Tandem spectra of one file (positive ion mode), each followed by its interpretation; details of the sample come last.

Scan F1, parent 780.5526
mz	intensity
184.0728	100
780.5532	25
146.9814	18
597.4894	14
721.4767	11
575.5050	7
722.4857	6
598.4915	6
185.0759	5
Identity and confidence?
Best ion formula, uncertain: C42H80NNaO8P+. RT = 8.0 min.
Annotated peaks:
- m/z 146.9814 C2H5NaO4P+
- m/z 597.4894 C39H65O4+
- m/z 721.4767 C39H71NaO8P+
- m/z 780.5532 C42H80NNaO8P+ (precursor)

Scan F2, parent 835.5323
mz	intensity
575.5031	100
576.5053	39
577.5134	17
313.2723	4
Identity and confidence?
Tentatively the lipid PI 34:2 (C43H79O13P, [M+H]+). RT = 9.6 min.
Annotated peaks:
- m/z 313.2723 C19H37O3+

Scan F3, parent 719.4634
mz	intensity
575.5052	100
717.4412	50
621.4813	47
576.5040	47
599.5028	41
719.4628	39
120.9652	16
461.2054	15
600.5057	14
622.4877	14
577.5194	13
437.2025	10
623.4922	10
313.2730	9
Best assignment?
Best ion formula, uncertain: C39H69NaO8P+. RT = 10.0 min.
Annotated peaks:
- m/z 313.2730 C19H37O3+
- m/z 437.2025 C21H35NaO6P+
- m/z 461.2054 C23H35NaO6P+
- m/z 577.5194 C37H69O4+
- m/z 599.5028 C37H68NaO4+
- m/z 621.4813 C39H66NaO4+
- m/z 622.4877 C39H67NaO4+•
- m/z 719.4628 C39H69NaO8P+ (precursor)

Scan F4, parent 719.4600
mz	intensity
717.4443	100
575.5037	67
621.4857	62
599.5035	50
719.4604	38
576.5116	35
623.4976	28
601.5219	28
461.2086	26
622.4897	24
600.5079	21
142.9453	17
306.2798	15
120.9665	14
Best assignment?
Ion formula C39H69NaO8P+; adduct and structure open. RT = 10.2 min

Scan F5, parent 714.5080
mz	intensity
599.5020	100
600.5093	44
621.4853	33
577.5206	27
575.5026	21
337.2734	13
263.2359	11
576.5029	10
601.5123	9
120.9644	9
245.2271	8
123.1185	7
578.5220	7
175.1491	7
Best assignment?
Best ion formula, uncertain: C39H73NO8P+. RT = 9.1 min.
Annotated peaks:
- m/z 245.2271 C18H29+
- m/z 337.2734 C21H37O3+
- m/z 577.5206 C37H69O4+
- m/z 600.5093 C35H71NO4P+
- m/z 621.4853 C34H70O7P+

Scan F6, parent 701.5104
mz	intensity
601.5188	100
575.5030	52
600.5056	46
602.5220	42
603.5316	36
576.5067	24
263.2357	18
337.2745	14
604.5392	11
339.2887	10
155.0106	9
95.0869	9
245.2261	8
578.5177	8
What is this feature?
[M+H]+ of C39H73O8P; a weak lead is 1-palmitoyl-2-linoleoyl-glycero-3-phosphoethanol, CCCCCC=CCC=CCCCCCCCC(=O)OC(COC(=O)CCCCCCCCCCCCCCC)COP(=O)(O)OCC or something close to it. RT = 10.3 min.
Annotated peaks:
- m/z 155.0106 C3H8O5P+
- m/z 245.2261 C18H29+
- m/z 337.2745 C21H37O3+
- m/z 339.2887 C21H39O3+
- m/z 601.5188 C39H69O4+
- m/z 603.5316 C39H71O4+
- m/z 604.5392 C39H72O4+•
Chance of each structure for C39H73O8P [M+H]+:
- 1-palmitoyl-2-linoleoyl-glycero-3-phosphoethanol, CCCCCC=CCC=CCCCCCCCC(=O)OC(COC(=O)CCCCCCCCCCCCCCC)COP(=O)(O)OCC 0.61
- CCCCCC=CCC=CCCCCCCCC(=O)OCC(COP(=O)(O)OCC)OC(=O)CCCCCCCCCCCCCCC 0.14
- CCCCCC=CCC=CCCCCCCCCCC(=O)OC(COC(=O)CCCCCCCCCCCCC)COP(=O)(O)OCC 0.04
- CCCCCCCC=CCCCCCCCC(=O)OCC(COP(=O)(O)OCC)OC(=O)CCCCCCCC=CCCCCCCC 0.03
- something else 0.18

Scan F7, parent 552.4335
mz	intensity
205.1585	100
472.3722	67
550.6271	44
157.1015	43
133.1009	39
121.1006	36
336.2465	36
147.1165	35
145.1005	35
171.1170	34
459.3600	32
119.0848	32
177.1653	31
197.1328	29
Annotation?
By mass alone: 171.1170 C13H15+, 157.1015 C12H13+, 147.1165 C11H15+, 145.1005 C11H13+, 133.1009 C10H13+, 121.1006 C9H13+, 119.0848 C9H11+. No confident formula. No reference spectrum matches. RT = 10.3 min

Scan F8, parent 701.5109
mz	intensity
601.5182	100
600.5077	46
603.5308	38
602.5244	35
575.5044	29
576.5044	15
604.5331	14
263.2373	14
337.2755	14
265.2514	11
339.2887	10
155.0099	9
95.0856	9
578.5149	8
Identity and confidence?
[M+H]+ of C39H73O8P; a weak lead is 1-palmitoyl-2-linoleoyl-glycero-3-phosphoethanol, CCCCCC=CCC=CCCCCCCCC(=O)OC(COC(=O)CCCCCCCCCCCCCCC)COP(=O)(O)OCC or something close to it. RT = 10.3 min.
Annotated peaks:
- m/z 95.0856 C7H11+
- m/z 155.0099 C3H8O5P+
- m/z 265.2514 C18H33O+
- m/z 339.2887 C21H39O3+
- m/z 600.5077 C39H68O4+•
- m/z 601.5182 C39H69O4+
- m/z 603.5308 C39H71O4+
Chance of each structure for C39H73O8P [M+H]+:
- 1-palmitoyl-2-linoleoyl-glycero-3-phosphoethanol, CCCCCC=CCC=CCCCCCCCC(=O)OC(COC(=O)CCCCCCCCCCCCCCC)COP(=O)(O)OCC 0.61
- CCCCCC=CCC=CCCCCCCCC(=O)OCC(COP(=O)(O)OCC)OC(=O)CCCCCCCCCCCCCCC 0.14
- CCCCCC=CCC=CCCCCCCCCCC(=O)OC(COC(=O)CCCCCCCCCCCCC)COP(=O)(O)OCC 0.04
- CCCCCCCC=CCCCCCCCC(=O)OCC(COP(=O)(O)OCC)OC(=O)CCCCCCCC=CCCCCCCC 0.03
- something else 0.18

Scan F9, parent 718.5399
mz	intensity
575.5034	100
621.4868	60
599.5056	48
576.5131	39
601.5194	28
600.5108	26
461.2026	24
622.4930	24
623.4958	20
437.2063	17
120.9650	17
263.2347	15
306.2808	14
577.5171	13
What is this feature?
Best ion formula, uncertain: C39H77NO8P+. RT = 10.2 min.
Annotated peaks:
- m/z 600.5108 C35H71NO4P+
- m/z 623.4958 C34H72O7P+

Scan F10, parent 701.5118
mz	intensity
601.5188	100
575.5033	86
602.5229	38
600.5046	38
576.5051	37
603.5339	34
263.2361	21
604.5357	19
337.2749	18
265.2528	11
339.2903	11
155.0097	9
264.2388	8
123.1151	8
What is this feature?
[M+H]+ of C39H73O8P; a weak lead is 1-palmitoyl-2-linoleoyl-glycero-3-phosphoethanol, CCCCCC=CCC=CCCCCCCCC(=O)OC(COC(=O)CCCCCCCCCCCCCCC)COP(=O)(O)OCC or something close to it. Likely class: Glycerophospholipids. RT = 10.4 min.
Annotated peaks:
- m/z 155.0097 C3H8O5P+
- m/z 265.2528 C18H33O+
- m/z 337.2749 C21H37O3+
- m/z 339.2903 C21H39O3+
- m/z 601.5188 C39H69O4+
- m/z 603.5339 C39H71O4+
Chance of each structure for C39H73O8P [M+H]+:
- 1-palmitoyl-2-linoleoyl-glycero-3-phosphoethanol, CCCCCC=CCC=CCCCCCCCC(=O)OC(COC(=O)CCCCCCCCCCCCCCC)COP(=O)(O)OCC 0.62
- CCCCCC=CCC=CCCCCCCCC(=O)OCC(COP(=O)(O)OCC)OC(=O)CCCCCCCCCCCCCCC 0.14
- CCCCCC=CCC=CCCCCCCCCCC(=O)OC(COC(=O)CCCCCCCCCCCCC)COP(=O)(O)OCC 0.04
- CCCCCCCC=CCCCCCCCC(=O)OCC(COP(=O)(O)OCC)OC(=O)CCCCCCCC=CCCCCCCC 0.03
- something else 0.17

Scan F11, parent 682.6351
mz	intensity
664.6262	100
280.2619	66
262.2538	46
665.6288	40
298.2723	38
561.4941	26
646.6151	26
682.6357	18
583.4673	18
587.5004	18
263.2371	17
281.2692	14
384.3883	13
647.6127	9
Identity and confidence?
C42H84NO5+; most likely C42H83NO5 as [M+H]+. No structure assigned. Likely class: Sphingolipids. This scan alone may not settle the call. RT = 9.7 min.
Annotated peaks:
- m/z 262.2538 C18H32N+
- m/z 280.2619 C18H34NO+
- m/z 298.2723 C18H36NO2+
- m/z 646.6151 C42H80NO3+
- m/z 664.6262 C42H82NO4+
- m/z 682.6357 C42H84NO5+ (precursor)

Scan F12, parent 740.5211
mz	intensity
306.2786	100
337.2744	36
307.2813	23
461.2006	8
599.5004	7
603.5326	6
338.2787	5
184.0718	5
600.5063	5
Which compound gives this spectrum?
[M+H]+ of C41H74NO8P; a weak lead is LNAPE 18:2/N-18:2, CCCCCC=CCC=CCCCCCCCC(=O)NCCOP(=O)(O)OCC(O)COC(=O)CCCCCCCC=CCC=CCCCCC or something close to it. Likely class: Glycerophospholipids. RT = 8.7 min.
Annotated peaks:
- m/z 184.0718 C5H15NO4P+
- m/z 306.2786 C20H36NO+
- m/z 337.2744 C21H37O3+
- m/z 599.5004 C39H67O4+
- m/z 600.5063 C35H71NO4P+
- m/z 603.5326 C39H71O4+
Chance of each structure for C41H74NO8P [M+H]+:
- LNAPE 18:2/N-18:2, CCCCCC=CCC=CCCCCCCCC(=O)NCCOP(=O)(O)OCC(O)COC(=O)CCCCCCCC=CCC=CCCCCC 0.65
- something else 0.35

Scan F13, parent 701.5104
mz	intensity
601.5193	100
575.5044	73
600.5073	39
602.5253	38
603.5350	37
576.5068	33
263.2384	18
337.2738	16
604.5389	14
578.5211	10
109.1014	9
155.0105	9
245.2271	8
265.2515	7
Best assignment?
[M+H]+ of C39H73O8P; a weak lead is 1-palmitoyl-2-linoleoyl-glycero-3-phosphoethanol, CCCCCC=CCC=CCCCCCCCC(=O)OC(COC(=O)CCCCCCCCCCCCCCC)COP(=O)(O)OCC or something close to it. Likely class: Glycerophospholipids. RT = 10.4 min.
Annotated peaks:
- m/z 109.1014 C8H13+
- m/z 155.0105 C3H8O5P+
- m/z 245.2271 C18H29+
- m/z 265.2515 C18H33O+
- m/z 337.2738 C21H37O3+
- m/z 600.5073 C39H68O4+•
- m/z 601.5193 C39H69O4+
- m/z 603.5350 C39H71O4+
Chance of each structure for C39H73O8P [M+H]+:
- 1-palmitoyl-2-linoleoyl-glycero-3-phosphoethanol, CCCCCC=CCC=CCCCCCCCC(=O)OC(COC(=O)CCCCCCCCCCCCCCC)COP(=O)(O)OCC 0.62
- CCCCCC=CCC=CCCCCCCCC(=O)OCC(COP(=O)(O)OCC)OC(=O)CCCCCCCCCCCCCCC 0.14
- CCCCCC=CCC=CCCCCCCCCCC(=O)OC(COC(=O)CCCCCCCCCCCCC)COP(=O)(O)OCC 0.04
- CCCCCCCC=CCCCCCCCC(=O)OCC(COP(=O)(O)OCC)OC(=O)CCCCCCCC=CCCCCCCC 0.03
- something else 0.17

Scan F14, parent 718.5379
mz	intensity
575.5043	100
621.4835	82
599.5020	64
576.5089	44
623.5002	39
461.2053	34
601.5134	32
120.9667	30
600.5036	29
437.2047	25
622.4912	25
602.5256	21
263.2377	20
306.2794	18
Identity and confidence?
Best ion formula, uncertain: C39H77NO8P+. RT = 10.3 min.
Annotated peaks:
- m/z 306.2794 C20H36NO+
- m/z 602.5256 C35H73NO4P+
- m/z 621.4835 C34H70O7P+
- m/z 623.5002 C34H72O7P+

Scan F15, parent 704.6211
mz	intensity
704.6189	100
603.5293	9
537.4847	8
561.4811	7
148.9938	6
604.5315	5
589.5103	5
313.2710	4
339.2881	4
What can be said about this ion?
Probably Cer 42:1;O4, C42H83NO5, as [M+Na]+. Another ion of the same compound would help confirm this. RT = 9.9 min.
Annotated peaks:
- m/z 313.2710 C19H37O3+
- m/z 561.4811 C34H66NaO4+
- m/z 603.5293 C37H72NaO4+
- m/z 704.6189 C42H83NNaO5+ (precursor)

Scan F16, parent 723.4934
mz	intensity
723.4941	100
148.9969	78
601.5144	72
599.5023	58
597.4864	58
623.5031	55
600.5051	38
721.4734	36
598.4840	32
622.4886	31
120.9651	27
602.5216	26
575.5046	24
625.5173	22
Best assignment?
[M+Na]+ of C39H73O8P; a weak lead is CCCCCC=CCC=CCCCCCCCC(=O)OCC(COP(=O)(O)OCC)OC(=O)CCCCCCCCCCCCCCC or something close to it. RT = 10.4 min.
Annotated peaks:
- m/z 148.9969 C2H7NaO4P+
- m/z 599.5023 C37H68NaO4+
- m/z 601.5144 C37H70NaO4+
- m/z 625.5173 C39H70NaO4+
- m/z 723.4941 C39H73NaO8P+ (precursor)
Chance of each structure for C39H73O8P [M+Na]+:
- 1-palmitoyl-2-linoleoyl-glycero-3-phosphoethanol, CCCCCC=CCC=CCCCCCCCC(=O)OC(COC(=O)CCCCCCCCCCCCCCC)COP(=O)(O)OCC 0.23
- CCCCCC=CCC=CCCCCCCCC(=O)OCC(COP(=O)(O)OCC)OC(=O)CCCCCCCCCCCCCCC 0.11
- CCCCCC=CCC=CCCCCCCCC(=O)OC(COC(=O)C(C)CCCCCCCCCCCCC)COP(=O)(O)OCC 0.08
- CCCCC=CCC=CCCCCCCCC(=O)OC(COC(=O)CCCCCCCCCCCCCCCC)COP(=O)(O)OCC 0.04
- CCCCCCC=CCC=CCCCCCCCC(=O)OC(COC(=O)CCCCCCCCCCCCCC)COP(=O)(O)OCC 0.03
- something else 0.51

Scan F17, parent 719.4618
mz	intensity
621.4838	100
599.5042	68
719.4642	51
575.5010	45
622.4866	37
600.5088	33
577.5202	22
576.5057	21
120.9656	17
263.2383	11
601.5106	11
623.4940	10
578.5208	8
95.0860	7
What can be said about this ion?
Best ion formula, uncertain: C39H69NaO8P+. RT = 9.3 min.
Annotated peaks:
- m/z 95.0860 C7H11+
- m/z 577.5202 C37H69O4+
- m/z 621.4838 C39H66NaO4+
- m/z 719.4642 C39H69NaO8P+ (precursor)

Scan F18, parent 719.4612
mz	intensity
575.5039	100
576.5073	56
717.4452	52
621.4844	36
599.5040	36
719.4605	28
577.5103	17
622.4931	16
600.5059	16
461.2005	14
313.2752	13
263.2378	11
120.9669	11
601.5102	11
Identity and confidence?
Best ion formula, uncertain: C39H69NaO8P+. RT = 10.0 min

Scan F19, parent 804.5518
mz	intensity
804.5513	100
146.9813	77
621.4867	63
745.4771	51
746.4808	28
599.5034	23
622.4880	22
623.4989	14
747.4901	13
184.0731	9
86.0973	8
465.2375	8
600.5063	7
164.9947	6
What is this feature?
Tentatively the lipid PC 36:4 (C44H80NO8P, [M+Na]+). RT = 9.5 min.
Annotated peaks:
- m/z 146.9813 C2H5NaO4P+
- m/z 599.5034 C39H67O4+
- m/z 745.4771 C41H71NaO8P+
- m/z 746.4808 C41H72NaO8P+•
- m/z 747.4901 C41H73NaO8P+
- m/z 804.5513 C44H80NNaO8P+ (precursor)

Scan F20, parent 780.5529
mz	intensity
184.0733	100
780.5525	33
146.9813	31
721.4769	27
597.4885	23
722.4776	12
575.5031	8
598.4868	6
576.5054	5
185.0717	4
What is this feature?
Best ion formula, uncertain: C42H80NNaO8P+. Likely class: Glycerophospholipids. RT = 7.6 min.
Annotated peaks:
- m/z 146.9813 C2H5NaO4P+
- m/z 597.4885 C39H65O4+
- m/z 721.4769 C39H71NaO8P+
- m/z 780.5525 C42H80NNaO8P+ (precursor)

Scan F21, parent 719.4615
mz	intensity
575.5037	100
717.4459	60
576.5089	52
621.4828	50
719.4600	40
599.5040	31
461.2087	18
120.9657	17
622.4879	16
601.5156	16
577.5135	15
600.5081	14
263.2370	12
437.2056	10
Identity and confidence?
Best ion formula, uncertain: C39H69NaO8P+. RT = 10.0 min.
Annotated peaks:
- m/z 621.4828 C39H66NaO4+
- m/z 719.4600 C39H69NaO8P+ (precursor)

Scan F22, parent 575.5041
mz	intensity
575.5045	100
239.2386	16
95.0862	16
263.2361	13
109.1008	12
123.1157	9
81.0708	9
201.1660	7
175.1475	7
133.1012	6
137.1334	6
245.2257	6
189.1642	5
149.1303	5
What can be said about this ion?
Ion formula C37H67O4+; adduct and structure open. RT = 10.3 min.
Annotated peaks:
- m/z 95.0862 C7H11+
- m/z 109.1008 C8H13+
- m/z 123.1157 C9H15+
- m/z 133.1012 C10H13+
- m/z 175.1475 C13H19+
- m/z 189.1642 C14H21+
- m/z 245.2257 C18H29+

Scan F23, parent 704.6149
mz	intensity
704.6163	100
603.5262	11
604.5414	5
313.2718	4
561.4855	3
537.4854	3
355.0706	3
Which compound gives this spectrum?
Best ion formula, uncertain: C42H83NNaO5+. Another ion of the same compound would help confirm this. RT = 10.1 min.
Annotated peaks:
- m/z 313.2718 C19H37O3+
- m/z 561.4855 C34H66NaO4+
- m/z 704.6163 C42H83NNaO5+ (precursor)

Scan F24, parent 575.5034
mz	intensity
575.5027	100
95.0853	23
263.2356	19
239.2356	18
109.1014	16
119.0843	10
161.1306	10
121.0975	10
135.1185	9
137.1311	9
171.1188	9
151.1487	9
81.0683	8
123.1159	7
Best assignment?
C37H67O4+; most likely C37H68O5 as [M+H-H2O]+. No structure assigned. Likely class: Glycerolipids. RT = 9.7 min.
Annotated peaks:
- m/z 95.0853 C7H11+
- m/z 109.1014 C8H13+
- m/z 119.0843 C9H11+
- m/z 123.1159 C9H15+
- m/z 137.1311 C10H17+
- m/z 151.1487 C11H19+
- m/z 239.2356 C16H31O+

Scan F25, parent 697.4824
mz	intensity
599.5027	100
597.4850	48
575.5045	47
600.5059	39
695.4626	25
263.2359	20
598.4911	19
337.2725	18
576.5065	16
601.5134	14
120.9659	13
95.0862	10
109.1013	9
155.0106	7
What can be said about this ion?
C39H70O8P+; most likely C39H69O8P as [M+H]+. No structure assigned. RT = 9.8 min.
Annotated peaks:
- m/z 95.0862 C7H11+
- m/z 109.1013 C8H13+
- m/z 155.0106 C3H8O5P+
- m/z 337.2725 C21H37O3+
- m/z 597.4850 C39H65O4+
- m/z 599.5027 C39H67O4+

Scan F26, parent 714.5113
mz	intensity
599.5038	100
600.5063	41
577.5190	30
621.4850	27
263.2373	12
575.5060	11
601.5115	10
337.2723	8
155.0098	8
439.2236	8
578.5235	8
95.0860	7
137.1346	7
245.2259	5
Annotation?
Best ion formula, uncertain: C39H73NO8P+. Likely class: Glycerophospholipids. RT = 8.5 min.
Annotated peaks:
- m/z 95.0860 C7H11+
- m/z 155.0098 C3H8O5P+
- m/z 245.2259 C18H29+
- m/z 337.2723 C21H37O3+
- m/z 577.5190 C37H69O4+
- m/z 621.4850 C34H70O7P+

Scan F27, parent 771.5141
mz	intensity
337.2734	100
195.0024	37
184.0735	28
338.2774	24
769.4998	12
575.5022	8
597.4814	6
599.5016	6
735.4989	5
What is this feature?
Best ion formula, uncertain: C40H77NaO10P+. RT = 8.8 min.
Annotated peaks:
- m/z 184.0735 C9H12O4+•
- m/z 195.0024 C3H9NaO6P+
- m/z 337.2734 C21H37O3+

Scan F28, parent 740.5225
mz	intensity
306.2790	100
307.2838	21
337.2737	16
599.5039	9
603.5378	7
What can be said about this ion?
[M+H]+ of C41H74NO8P; a weak lead is LNAPE 18:2/N-18:2, CCCCCC=CCC=CCCCCCCCC(=O)NCCOP(=O)(O)OCC(O)COC(=O)CCCCCCCC=CCC=CCCCCC or something close to it. Likely class: Glycerophospholipids. RT = 8.8 min.
Annotated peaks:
- m/z 306.2790 C20H36NO+
- m/z 337.2737 C21H37O3+
- m/z 599.5039 C39H67O4+
Chance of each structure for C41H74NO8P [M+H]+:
- LNAPE 18:2/N-18:2, CCCCCC=CCC=CCCCCCCCC(=O)NCCOP(=O)(O)OCC(O)COC(=O)CCCCCCCC=CCC=CCCCCC 0.65
- something else 0.35

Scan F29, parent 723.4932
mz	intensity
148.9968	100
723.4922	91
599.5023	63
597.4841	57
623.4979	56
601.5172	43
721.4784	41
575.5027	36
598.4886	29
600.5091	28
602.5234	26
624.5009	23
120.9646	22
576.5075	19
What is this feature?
[M+Na]+ of C39H73O8P; a weak lead is CCCCCC=CCC=CCCCCCCCC(=O)OCC(COP(=O)(O)OCC)OC(=O)CCCCCCCCCCCCCCC or something close to it. This scan alone may not settle the call. RT = 10.4 min.
Annotated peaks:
- m/z 148.9968 C2H7NaO4P+
- m/z 598.4886 C37H67NaO4+•
- m/z 599.5023 C37H68NaO4+
- m/z 601.5172 C37H70NaO4+
- m/z 723.4922 C39H73NaO8P+ (precursor)
Chance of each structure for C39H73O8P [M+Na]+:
- 1-palmitoyl-2-linoleoyl-glycero-3-phosphoethanol, CCCCCC=CCC=CCCCCCCCC(=O)OC(COC(=O)CCCCCCCCCCCCCCC)COP(=O)(O)OCC 0.19
- CCCCCC=CCC=CCCCCCCCC(=O)OCC(COP(=O)(O)OCC)OC(=O)CCCCCCCCCCCCCCC 0.09
- CCCCCC=CCC=CCCCCCCCC(=O)OC(COC(=O)C(C)CCCCCCCCCCCCC)COP(=O)(O)OCC 0.06
- CCCCC=CCC=CCCCCCCCC(=O)OC(COC(=O)CCCCCCCCCCCCCCCC)COP(=O)(O)OCC 0.03
- CCCCCCC=CCC=CCCCCCCCC(=O)OC(COC(=O)CCCCCCCCCCCCCC)COP(=O)(O)OCC 0.03
- something else 0.60

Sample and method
Instrument: maXis
This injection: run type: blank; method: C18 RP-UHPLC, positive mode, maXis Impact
Study: GFOP - Food - Plate8 normalLQ
Tags: Global FoodOmics, GFOP, food, beverage, liquid, metabolome
